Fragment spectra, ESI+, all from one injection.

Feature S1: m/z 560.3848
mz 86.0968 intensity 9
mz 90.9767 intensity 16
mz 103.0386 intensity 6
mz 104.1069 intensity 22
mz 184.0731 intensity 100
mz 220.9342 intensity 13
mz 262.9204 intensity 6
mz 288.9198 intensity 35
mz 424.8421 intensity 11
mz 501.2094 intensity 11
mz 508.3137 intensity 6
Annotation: Small ions: 104.1069 C5H14NO+, 103.0386 C4H7O3+, 86.0968 C5H12N+. Possible markers: 104.1069 (choline). No confident formula. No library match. RT = 1.6 min Collision energy 25.

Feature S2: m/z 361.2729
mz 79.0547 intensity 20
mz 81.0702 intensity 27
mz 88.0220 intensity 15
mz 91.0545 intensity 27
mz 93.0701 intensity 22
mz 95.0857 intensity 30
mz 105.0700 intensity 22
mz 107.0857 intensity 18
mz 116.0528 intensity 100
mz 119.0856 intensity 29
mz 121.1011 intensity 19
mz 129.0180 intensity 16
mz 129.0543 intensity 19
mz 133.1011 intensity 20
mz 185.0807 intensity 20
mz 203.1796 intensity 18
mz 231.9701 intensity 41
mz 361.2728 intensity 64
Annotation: Ion formula probably C23H37O3+. The spectrum may be mixed. RT = 1.6 min Collision energy 25.
Peak formulas, by exact mass: 361.2728 = C23H37O3+ (precursor); 203.1796 = C15H23+; 133.1011 = C10H13+; 129.0543 = C6H9O3+; 121.1011 = C9H13+; 119.0856 = C9H11+; 107.0857 = C8H11+; 105.0700 = C8H9+; 95.0857 = C7H11+; 93.0701 = C7H9+; 91.0545 = C7H7+; 81.0702 = C6H9+; 79.0547 = C6H7+

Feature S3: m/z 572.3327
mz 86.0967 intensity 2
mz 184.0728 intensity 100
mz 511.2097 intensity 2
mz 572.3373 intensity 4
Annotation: Ion formula probably C29H51NO8P+. RT = 1.5 min Collision energy 25.
Peak formulas, by exact mass: 572.3373 = C29H51NO8P+ (precursor); 184.0728 = C5H15NO4P+

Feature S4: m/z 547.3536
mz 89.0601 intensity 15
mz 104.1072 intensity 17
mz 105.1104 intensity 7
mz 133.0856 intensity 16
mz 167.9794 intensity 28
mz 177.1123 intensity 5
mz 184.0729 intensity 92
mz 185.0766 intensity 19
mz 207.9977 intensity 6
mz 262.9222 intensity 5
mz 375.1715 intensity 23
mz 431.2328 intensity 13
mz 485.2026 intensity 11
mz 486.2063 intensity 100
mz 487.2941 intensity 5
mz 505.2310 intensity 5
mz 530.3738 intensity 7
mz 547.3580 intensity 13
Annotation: Small ions: 133.0856 C6H13O3+, 104.1072 C5H14NO+, 89.0601 C4H9O2+. Possible markers: 133.0856 (polyethylene glycol unit), 104.1072 (choline). No confident formula. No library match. RT = 1.6 min Collision energy 25.

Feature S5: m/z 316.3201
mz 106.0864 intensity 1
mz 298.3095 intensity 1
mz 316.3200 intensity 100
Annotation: Composition C19H42NO2+; not identified further. RT = 1.6 min Collision energy 25.

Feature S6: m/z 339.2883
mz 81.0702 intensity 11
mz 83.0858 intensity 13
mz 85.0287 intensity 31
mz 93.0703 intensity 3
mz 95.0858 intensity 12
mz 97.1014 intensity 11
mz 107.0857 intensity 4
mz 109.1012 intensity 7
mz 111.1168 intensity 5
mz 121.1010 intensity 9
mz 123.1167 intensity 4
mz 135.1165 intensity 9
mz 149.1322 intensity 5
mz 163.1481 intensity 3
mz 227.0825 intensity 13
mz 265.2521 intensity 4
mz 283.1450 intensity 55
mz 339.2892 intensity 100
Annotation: Composition C21H39O3+; not identified further. RT = 1.5 min Collision energy 25.
Peak formulas, by exact mass: 339.2892 = C21H39O3+ (precursor); 265.2521 = C18H33O+; 163.1481 = C12H19+; 149.1322 = C11H17+; 135.1165 = C10H15+; 123.1167 = C9H15+; 121.1010 = C9H13+; 111.1168 = C8H15+; 109.1012 = C8H13+; 107.0857 = C8H11+; 97.1014 = C7H13+; 95.0858 = C7H11+; 93.0703 = C7H9+; 85.0287 = C4H5O2+; 83.0858 = C6H11+; 81.0702 = C6H9+

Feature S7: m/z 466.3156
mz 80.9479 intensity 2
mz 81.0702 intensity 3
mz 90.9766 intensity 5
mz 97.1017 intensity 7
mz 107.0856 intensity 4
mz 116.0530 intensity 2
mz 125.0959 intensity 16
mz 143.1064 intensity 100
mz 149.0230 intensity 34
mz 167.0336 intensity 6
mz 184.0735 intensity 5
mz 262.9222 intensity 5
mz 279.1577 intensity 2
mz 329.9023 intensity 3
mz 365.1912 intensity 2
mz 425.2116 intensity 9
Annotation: C26H44NO6+; most likely C26H40O6 as [M+NH4]+. No structure assigned. RT = 1.5 min Collision energy 25.
Peak formulas, by exact mass: 167.0336 = C8H7O4+; 149.0230 = C8H5O3+; 143.1064 = C8H15O2+; 125.0959 = C8H13O+; 97.1017 = C7H13+

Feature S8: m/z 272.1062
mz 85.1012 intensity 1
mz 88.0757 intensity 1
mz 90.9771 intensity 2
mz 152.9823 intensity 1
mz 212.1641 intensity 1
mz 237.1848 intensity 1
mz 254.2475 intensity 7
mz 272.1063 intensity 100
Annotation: Small ions: 88.0757 C4H10NO+, 85.1012 C6H13+. No confident formula. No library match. The spectrum may be mixed. RT = 1.5 min Collision energy 25.

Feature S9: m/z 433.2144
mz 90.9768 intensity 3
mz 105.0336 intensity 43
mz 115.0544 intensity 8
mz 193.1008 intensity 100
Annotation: Formula candidates: C23H33N2O4S+, score 0.81. Top candidate: [M+H]+ of C23H32N2O4S. Assuming C23H33N2O4S+: assigned ions: 115.0544 C9H7+, 105.0336 C7H5O+. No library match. RT = 1.5 min Collision energy 25.

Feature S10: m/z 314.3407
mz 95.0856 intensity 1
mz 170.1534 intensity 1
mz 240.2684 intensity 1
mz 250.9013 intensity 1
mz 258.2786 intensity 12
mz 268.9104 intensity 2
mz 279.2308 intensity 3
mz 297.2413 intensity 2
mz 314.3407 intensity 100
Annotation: Ion formula probably C20H44NO+. RT = 1.6 min Collision energy 25.
Peak formulas, by exact mass: 314.3407 = C20H44NO+ (precursor); 258.2786 = C16H36NO+; 240.2684 = C16H34N+; 95.0856 = C7H11+

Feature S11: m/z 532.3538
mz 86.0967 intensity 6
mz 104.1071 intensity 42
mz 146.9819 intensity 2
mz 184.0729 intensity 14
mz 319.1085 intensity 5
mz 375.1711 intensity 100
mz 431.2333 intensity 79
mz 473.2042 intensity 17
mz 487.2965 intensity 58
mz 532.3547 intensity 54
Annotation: Neutral losses: C2H7N to 487.2965. Small ions: 104.1071 C5H14NO+, 86.0967 C5H12N+. Possible markers: 104.1071 (choline). No confident formula. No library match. RT = 1.5 min Collision energy 25.

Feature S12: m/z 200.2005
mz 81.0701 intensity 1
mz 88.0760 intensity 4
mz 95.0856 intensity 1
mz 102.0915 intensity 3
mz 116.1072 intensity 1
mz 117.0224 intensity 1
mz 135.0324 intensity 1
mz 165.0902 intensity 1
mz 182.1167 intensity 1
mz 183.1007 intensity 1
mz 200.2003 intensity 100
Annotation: [M+H]+ of C12H25NO; a weak lead is Dodecanamide, CCCCCCCCCCCC(N)=O or something close to it. RT = 1.5 min Collision energy 25.
Peak formulas, by exact mass: 200.2003 = C12H26NO+ (precursor); 116.1072 = C6H14NO+; 102.0915 = C5H12NO+; 95.0856 = C7H11+; 88.0760 = C4H10NO+; 81.0701 = C6H9+
Candidates for C12H25NO [M+H]+, with the chance of each: Dodecanamide, CCCCCCCCCCCC(N)=O, p=55%; other, p=45%

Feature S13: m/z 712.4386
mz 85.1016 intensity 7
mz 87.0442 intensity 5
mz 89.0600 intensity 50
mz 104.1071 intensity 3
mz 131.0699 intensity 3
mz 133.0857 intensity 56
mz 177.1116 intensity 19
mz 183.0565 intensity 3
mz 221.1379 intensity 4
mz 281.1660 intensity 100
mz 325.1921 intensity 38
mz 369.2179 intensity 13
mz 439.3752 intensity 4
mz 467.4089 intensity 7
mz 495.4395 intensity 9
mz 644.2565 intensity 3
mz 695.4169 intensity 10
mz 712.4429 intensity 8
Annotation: Small ions: 133.0857 C6H13O3+, 89.0600 C4H9O2+, 87.0442 C4H7O2+, 85.1016 C6H13+. Possible markers: 133.0857 (polyethylene glycol unit), 89.0600 (polyethylene glycol unit). No confident formula. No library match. RT = 1.6 min Collision energy 25.

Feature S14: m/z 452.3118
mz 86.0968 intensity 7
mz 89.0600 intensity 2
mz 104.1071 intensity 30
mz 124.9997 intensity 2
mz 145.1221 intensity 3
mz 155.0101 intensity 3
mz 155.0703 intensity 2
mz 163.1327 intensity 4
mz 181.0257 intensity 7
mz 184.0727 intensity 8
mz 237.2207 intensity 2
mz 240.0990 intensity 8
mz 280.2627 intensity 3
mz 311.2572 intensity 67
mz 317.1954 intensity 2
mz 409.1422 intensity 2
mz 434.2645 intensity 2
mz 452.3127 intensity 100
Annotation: A weak lead: LPC O-14:1, C22H46NO6P, [M+H]+. The spectrum may be mixed. RT = 1.5 min Collision energy 25.
Peak formulas, by exact mass: 452.3127 = C22H47NO6P+ (precursor); 311.2572 = C19H35O3+; 280.2627 = C18H34NO+; 240.0990 = C8H19NO5P+; 184.0727 = C5H15NO4P+; 181.0257 = C5H10O5P+; 163.1327 = C8H19O3+; 145.1221 = C8H17O2+; 104.1071 = C5H14NO+; 86.0968 = C5H12N+

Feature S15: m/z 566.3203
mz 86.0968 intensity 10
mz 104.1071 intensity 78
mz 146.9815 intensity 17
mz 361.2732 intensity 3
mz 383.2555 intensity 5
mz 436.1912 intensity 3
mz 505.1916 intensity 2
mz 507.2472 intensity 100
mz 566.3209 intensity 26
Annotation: Probably LPC 20:4, C28H50NO7P, as [M+Na]+. RT = 1.5 min Collision energy 25.
Peak formulas, by exact mass: 566.3209 = C28H50NNaO7P+ (precursor); 507.2472 = C25H41NaO7P+; 146.9815 = C2H5NaO4P+; 104.1071 = C5H14NO+; 86.0968 = C5H12N+

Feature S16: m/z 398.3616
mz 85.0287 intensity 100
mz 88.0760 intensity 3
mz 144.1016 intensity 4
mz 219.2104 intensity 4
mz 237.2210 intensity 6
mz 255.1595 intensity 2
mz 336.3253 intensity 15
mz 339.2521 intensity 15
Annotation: Formula candidates: C24H48NO3+, score 0.95. Top candidate: [M+H]+ of C24H47NO3. Assuming C24H48NO3+: fragment formulas: 336.3253 C22H42NO+, 237.2210 C16H29O+, 85.0287 C4H5O2+. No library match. The spectrum may be mixed. RT = 1.5 min Collision energy 25.

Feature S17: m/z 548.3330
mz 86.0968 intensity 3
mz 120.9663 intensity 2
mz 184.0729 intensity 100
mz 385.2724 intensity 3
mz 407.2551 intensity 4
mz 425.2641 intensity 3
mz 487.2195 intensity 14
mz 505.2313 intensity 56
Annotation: Ion formula probably C27H51NO8P+. The spectrum may be mixed. RT = 1.6 min Collision energy 25.
Peak formulas, by exact mass: 407.2551 = C20H40O6P+; 184.0729 = C5H15NO4P+

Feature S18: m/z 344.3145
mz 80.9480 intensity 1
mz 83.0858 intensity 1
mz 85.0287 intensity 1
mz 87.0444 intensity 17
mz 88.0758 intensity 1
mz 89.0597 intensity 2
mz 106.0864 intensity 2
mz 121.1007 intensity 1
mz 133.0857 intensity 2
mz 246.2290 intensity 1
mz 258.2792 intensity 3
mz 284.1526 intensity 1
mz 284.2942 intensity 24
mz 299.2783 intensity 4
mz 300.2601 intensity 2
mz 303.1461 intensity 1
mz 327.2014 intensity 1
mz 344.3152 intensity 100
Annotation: C20H42NO3+; most likely C20H41NO3 as [M+H]+. No structure assigned. RT = 1.5 min Collision energy 25.
Peak formulas, by exact mass: 344.3152 = C20H42NO3+ (precursor); 284.2942 = C18H38NO+; 258.2792 = C16H36NO+; 106.0864 = C4H12NO2+; 88.0758 = C4H10NO+; 87.0444 = C4H7O2+; 85.0287 = C4H5O2+
Candidates for C20H41NO3 [M+H]+, with the chance of each: CCCCCCCCCCCCCCN(CCO)CCOC(C)=O (in silico), p=19%; other, p=81%

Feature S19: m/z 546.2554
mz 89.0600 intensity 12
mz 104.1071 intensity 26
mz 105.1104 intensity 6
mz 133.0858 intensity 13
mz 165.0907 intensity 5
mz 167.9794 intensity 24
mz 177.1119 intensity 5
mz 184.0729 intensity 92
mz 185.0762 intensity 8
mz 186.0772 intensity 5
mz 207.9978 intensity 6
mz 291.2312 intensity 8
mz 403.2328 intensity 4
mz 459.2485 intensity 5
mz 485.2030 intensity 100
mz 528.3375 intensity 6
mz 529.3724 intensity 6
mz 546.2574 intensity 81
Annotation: Small ions: 133.0858 C6H13O3+, 104.1071 C5H14NO+, 89.0600 C4H9O2+. Possible markers: 104.1071 (choline). No confident formula. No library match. The spectrum may be mixed. RT = 1.6 min Collision energy 25.

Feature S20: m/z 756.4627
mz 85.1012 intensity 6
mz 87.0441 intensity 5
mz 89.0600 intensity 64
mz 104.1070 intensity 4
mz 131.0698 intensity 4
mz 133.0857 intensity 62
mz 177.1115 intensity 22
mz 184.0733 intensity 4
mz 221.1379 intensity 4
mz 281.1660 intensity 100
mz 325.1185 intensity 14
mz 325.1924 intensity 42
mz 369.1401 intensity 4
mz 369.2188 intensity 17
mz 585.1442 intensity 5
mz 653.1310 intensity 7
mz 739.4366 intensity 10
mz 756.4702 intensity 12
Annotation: Small ions: 133.0857 C6H13O3+, 89.0600 C4H9O2+, 87.0441 C4H7O2+, 85.1012 C6H13+. Possible markers: 133.0857 (polyethylene glycol unit), 89.0600 (polyethylene glycol unit). No confident formula. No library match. RT = 1.6 min Collision energy 25.

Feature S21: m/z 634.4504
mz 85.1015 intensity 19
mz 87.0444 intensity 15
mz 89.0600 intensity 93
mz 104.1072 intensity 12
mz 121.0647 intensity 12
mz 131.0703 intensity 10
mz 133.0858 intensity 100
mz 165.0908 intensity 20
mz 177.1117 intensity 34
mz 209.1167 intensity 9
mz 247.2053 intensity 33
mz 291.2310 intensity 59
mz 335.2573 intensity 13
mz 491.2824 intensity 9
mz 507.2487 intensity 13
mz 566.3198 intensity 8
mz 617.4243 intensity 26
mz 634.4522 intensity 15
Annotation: Tentatively Nonoxynol-9, CCCCCCCCCc1ccc(OCCOCCOCCOCCOCCOCCOCCOCCOCCO)cc1 (C33H60O10, [M+NH4]+). Class: Phenol ethers. RT = 1.6 min Collision energy 25.
Peak formulas, by exact mass: 634.4522 = C33H64NO10+ (precursor); 617.4243 = C33H61O10+; 335.2573 = C21H35O3+; 291.2310 = C19H31O2+; 247.2053 = C17H27O+; 209.1167 = C12H17O3+; 177.1117 = C8H17O4+; 165.0908 = C10H13O2+; 133.0858 = C6H13O3+; 131.0703 = C6H11O3+; 121.0647 = C8H9O+; 89.0600 = C4H9O2+; 87.0444 = C4H7O2+; 85.1015 = C6H13+
Candidates for C33H60O10 [M+NH4]+, with the chance of each: Nonoxynol-9, CCCCCCCCCc1ccc(OCCOCCOCCOCCOCCOCCOCCOCCOCCO)cc1, p=52%; CCC(C)CCC(CC)c1ccc(OCCOCCOCCOCCOCCOCCOCCOCCOCCO)cc1, p=7%; CCC(C)CC(C)(CC)c1ccc(OCCOCCOCCOCCOCCOCCOCCOCCOCCO)cc1, p=6%; CCCCCCC(C)(C)c1ccc(OCCOCCOCCOCCOCCOCCOCCOCCOCCO)cc1, p=5%; other, p=30%

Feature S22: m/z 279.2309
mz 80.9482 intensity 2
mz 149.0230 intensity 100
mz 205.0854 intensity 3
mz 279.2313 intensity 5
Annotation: Composition C18H31O2+; not identified further. A better scan would help confirm this. Much of the strong signal is not assigned to this ion. The spectrum may be mixed. RT = 1.5 min Collision energy 25.

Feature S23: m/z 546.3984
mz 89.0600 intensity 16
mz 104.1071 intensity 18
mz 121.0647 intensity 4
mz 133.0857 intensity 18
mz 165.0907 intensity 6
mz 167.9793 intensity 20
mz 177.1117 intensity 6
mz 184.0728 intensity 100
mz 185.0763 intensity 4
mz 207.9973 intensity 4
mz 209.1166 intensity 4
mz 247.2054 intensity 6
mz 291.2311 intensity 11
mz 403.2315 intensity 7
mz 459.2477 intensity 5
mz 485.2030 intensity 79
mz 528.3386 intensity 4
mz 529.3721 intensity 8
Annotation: Small ions: 133.0857 C6H13O3+, 104.1071 C5H14NO+, 89.0600 C4H9O2+. Possible markers: 133.0857 (polyethylene glycol unit), 104.1071 (choline), 89.0600 (polyethylene glycol unit). No confident formula. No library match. The spectrum may be mixed. RT = 1.6 min Collision energy 25.

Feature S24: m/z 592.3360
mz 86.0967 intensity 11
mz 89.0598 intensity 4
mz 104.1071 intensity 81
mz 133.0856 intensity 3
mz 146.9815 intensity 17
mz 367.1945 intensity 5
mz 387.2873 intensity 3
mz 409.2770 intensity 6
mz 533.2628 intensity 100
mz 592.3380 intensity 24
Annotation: A weak lead: LPC 22:5, C30H52NO7P, [M+Na]+. RT = 1.6 min Collision energy 25.
Peak formulas, by exact mass: 592.3380 = C30H52NNaO7P+ (precursor); 533.2628 = C27H43NaO7P+; 146.9815 = C2H5NaO4P+; 104.1071 = C5H14NO+; 86.0967 = C5H12N+

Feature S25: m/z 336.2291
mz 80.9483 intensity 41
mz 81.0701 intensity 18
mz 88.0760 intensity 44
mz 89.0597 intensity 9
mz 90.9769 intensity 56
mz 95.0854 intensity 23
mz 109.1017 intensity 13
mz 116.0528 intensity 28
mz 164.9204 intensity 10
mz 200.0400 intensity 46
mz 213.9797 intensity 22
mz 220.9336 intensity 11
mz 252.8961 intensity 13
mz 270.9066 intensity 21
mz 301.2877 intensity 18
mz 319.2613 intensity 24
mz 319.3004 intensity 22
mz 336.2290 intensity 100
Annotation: Ion formula probably C18H35KNO2+. This ion alone may not settle the call. RT = 1.6 min Collision energy 25.

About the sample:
Sample origin: Homo sapiens
Acquired on: ABI Sciex 6600 TripleTOF
Sample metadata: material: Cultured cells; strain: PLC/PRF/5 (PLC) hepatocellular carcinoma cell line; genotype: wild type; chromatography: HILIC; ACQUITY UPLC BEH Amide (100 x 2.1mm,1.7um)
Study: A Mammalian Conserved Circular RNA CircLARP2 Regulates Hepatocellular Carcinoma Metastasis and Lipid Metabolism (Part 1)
